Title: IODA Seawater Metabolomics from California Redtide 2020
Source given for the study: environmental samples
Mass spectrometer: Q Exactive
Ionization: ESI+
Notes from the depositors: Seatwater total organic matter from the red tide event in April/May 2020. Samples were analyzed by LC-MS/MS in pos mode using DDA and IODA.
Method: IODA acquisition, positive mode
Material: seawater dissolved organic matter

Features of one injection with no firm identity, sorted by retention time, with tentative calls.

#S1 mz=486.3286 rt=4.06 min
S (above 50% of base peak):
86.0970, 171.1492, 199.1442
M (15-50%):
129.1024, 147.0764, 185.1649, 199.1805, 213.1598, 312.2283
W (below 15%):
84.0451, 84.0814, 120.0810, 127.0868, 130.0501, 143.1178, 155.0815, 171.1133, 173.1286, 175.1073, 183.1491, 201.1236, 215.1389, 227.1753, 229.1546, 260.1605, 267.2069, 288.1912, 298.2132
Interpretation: Best ion formula, uncertain: C23H44N5O6+. (p = 0.60).
Assigned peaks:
- 84.0451 C4H6NO+
- 84.0814 C5H10N+
- 86.0970 C5H12N+
- 120.0810 C8H10N+
- 127.0868 C6H11N2O+
- 129.1024 C6H13N2O+
- 130.0501 C5H8NO3+
- 143.1178 C7H15N2O+
- 147.0764 C5H11N2O3+
- 155.0815 C7H11N2O2+
- 171.1133 C8H15N2O2+
- 171.1492 C9H19N2O+
- 173.1286 C8H17N2O2+
- 175.1073 C7H15N2O3+
- 183.1491 C10H19N2O+
- 185.1649 C10H21N2O+
- 199.1442 C10H19N2O2+
- 199.1805 C11H23N2O+
- 201.1236 C9H17N2O3+
- 213.1598 C11H21N2O2+
- 215.1389 C10H19N2O3+
- 227.1753 C12H23N2O2+
- 229.1546 C11H21N2O3+
- 260.1605 C11H22N3O4+
- 267.2069 C15H27N2O2+
- 288.1912 C13H26N3O4+
- 298.2132 C15H28N3O3+
- 312.2283 C16H30N3O3+

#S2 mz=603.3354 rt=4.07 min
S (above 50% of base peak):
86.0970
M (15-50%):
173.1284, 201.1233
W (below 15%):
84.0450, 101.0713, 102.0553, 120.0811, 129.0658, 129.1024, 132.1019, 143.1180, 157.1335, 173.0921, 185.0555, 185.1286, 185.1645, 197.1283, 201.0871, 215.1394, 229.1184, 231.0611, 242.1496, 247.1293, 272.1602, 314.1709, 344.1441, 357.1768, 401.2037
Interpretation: Best ion formula, uncertain: C26H47N6O10+. (p = 0.59).
Assigned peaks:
- 84.0450 C4H6NO+
- 86.0970 C5H12N+
- 101.0713 C4H9N2O+
- 102.0553 C4H8NO2+
- 120.0811 C8H10N+
- 129.0658 C5H9N2O2+
- 132.1019 C6H14NO2+
- 143.1180 C7H15N2O+
- 157.1335 C8H17N2O+
- 173.0921 C7H13N2O3+
- 173.1284 C8H17N2O2+
- 185.0555 C7H9N2O4+
- 185.1286 C9H17N2O2+
- 197.1283 C10H17N2O2+
- 201.0871 C8H13N2O4+
- 201.1233 C9H17N2O3+
- 215.1394 C10H19N2O3+
- 229.1184 C10H17N2O4+
- 231.0611 C8H11N2O6+
- 242.1496 C11H20N3O3+
- 272.1602 C12H22N3O4+
- 401.2037 C17H29N4O7+

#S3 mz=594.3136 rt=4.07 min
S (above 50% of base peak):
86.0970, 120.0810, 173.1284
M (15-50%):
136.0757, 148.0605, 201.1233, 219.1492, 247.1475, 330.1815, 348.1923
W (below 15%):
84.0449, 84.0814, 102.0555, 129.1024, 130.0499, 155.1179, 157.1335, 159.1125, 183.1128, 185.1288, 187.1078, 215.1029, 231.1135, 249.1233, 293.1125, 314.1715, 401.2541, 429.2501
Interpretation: Ranked ion formulas (unconfirmed): C28H44N5O9+ (score 0.26, explains 100%). Fragments with one fitting formula: 173.1284 C8H17N2O2+, 157.1335 C8H17N2O+, 155.1179 C8H15N2O+, 148.0605 C5H10NO4+, 136.0757 C8H10NO+, 130.0499 C5H8NO3+, 129.1024 C6H13N2O+, 120.0810 C8H10N+, 102.0555 C4H8NO2+, 86.0970 C5H12N+, 84.0814 C5H10N+, 84.0449 C4H6NO+. Commonly read as 136.0757 (tyrosine immonium), 120.0810 (phenylalanine immonium), 86.0970 (leucine or isoleucine immonium), though other structures fit.

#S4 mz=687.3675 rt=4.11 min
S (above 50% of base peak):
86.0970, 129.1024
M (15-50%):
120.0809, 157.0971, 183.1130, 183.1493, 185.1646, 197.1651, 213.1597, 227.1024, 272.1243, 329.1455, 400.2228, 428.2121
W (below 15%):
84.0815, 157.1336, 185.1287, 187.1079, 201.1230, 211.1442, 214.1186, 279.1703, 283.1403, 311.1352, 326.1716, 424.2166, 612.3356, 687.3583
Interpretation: Neutral losses: C2H5NO2 to 612.3356. Fragments with one fitting formula: 157.1336 C8H17N2O+, 157.0971 C7H13N2O2+, 129.1024 C6H13N2O+, 120.0809 C8H10N+, 86.0970 C5H12N+. Commonly read as 120.0809 (phenylalanine immonium), 86.0970 (leucine or isoleucine immonium), though other structures fit.

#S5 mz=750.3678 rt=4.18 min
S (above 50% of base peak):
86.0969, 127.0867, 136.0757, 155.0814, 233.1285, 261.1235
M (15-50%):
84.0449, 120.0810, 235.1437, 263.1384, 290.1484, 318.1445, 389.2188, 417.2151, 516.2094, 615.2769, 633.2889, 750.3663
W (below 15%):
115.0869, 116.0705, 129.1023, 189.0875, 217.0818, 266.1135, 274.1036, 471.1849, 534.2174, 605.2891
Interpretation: Fragments with one fitting formula: 155.0814 C7H11N2O2+, 136.0757 C8H10NO+, 129.1023 C6H13N2O+, 127.0867 C6H11N2O+, 120.0810 C8H10N+, 116.0705 C5H10NO2+, 115.0869 C5H11N2O+, 86.0969 C5H12N+, 84.0449 C4H6NO+. Commonly read as 136.0757 (tyrosine immonium), 120.0810 (phenylalanine immonium), 86.0969 (leucine or isoleucine immonium), though other structures fit.

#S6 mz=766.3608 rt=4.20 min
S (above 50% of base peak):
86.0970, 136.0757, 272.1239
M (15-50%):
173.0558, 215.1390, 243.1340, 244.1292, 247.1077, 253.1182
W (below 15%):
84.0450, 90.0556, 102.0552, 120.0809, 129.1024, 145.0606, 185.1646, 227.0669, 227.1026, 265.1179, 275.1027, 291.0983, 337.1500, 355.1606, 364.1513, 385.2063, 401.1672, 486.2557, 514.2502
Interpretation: Fragments with one fitting formula: 173.0558 C6H9N2O4+, 145.0606 C5H9N2O3+, 136.0757 C8H10NO+, 129.1024 C6H13N2O+, 120.0809 C8H10N+, 102.0552 C4H8NO2+, 90.0556 C3H8NO2+, 86.0970 C5H12N+, 84.0450 C4H6NO+. Commonly read as 136.0757 (tyrosine immonium), 86.0970 (leucine or isoleucine immonium), though other structures fit.

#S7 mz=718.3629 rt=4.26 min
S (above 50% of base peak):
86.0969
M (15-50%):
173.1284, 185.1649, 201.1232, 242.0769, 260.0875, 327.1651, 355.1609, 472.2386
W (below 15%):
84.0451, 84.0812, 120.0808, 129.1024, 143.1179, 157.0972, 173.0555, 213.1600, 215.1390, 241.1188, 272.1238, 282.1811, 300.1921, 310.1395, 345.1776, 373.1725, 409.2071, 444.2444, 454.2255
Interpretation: Fragments with one fitting formula: 173.1284 C8H17N2O2+, 173.0555 C6H9N2O4+, 143.1179 C7H15N2O+, 129.1024 C6H13N2O+, 120.0808 C8H10N+, 86.0969 C5H12N+. Commonly read as 86.0969 (leucine or isoleucine immonium), though other structures fit.

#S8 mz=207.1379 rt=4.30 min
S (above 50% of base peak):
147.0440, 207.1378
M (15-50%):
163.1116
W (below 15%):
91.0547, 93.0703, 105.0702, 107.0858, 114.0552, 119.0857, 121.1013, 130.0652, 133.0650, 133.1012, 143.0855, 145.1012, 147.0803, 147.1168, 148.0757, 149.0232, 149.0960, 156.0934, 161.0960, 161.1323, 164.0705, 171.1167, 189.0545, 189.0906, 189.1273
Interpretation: Composition C13H19O2+; not identified further. (p = 1.00).
Assigned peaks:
- 91.0547 C7H7+
- 93.0703 C7H9+
- 105.0702 C8H9+
- 107.0858 C8H11+
- 119.0857 C9H11+ (loss of C4H8O2)
- 133.0650 C9H9O+ (loss of C4H10O)
- 143.0855 C11H11+ (loss of C2H8O2)
- 147.0803 C10H11O+ (loss of C3H8O)
- 147.1168 C11H15+ (loss of C2H4O2)
- 149.0960 C10H13O+ (loss of C3H6O)
- 161.0960 C11H13O+ (loss of C2H6O)
- 161.1323 C12H17+ (loss of CH2O2)
- 163.1116 C11H15O+ (loss of C2H4O)
- 171.1167 C13H15+ (loss of 2 H2O)
- 189.1273 C13H17O+ (loss of H2O)
- 207.1378 C13H19O2+ precursor
